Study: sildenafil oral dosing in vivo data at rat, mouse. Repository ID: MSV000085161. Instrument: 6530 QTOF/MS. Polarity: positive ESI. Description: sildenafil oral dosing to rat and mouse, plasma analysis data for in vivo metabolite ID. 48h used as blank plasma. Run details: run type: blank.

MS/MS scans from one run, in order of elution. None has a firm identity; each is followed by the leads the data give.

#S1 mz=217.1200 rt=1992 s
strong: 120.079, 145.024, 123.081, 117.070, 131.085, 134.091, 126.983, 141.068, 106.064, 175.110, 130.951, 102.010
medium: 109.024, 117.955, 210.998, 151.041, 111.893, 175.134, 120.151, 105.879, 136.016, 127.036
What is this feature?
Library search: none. No confident formula. Neutral losses: C2H2O to 175.110. Fragments with one fitting formula: 131.085 C10H11+.

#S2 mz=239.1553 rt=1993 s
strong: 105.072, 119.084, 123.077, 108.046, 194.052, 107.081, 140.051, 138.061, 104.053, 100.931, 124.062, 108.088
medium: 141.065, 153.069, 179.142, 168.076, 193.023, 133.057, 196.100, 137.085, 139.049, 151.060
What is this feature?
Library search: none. No confident formula.

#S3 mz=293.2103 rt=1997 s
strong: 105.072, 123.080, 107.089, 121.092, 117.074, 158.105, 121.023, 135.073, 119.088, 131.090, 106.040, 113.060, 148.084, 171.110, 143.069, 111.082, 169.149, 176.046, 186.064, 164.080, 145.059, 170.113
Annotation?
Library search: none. No confident formula. Fragments with one fitting formula: 113.060 C6H9O2+.
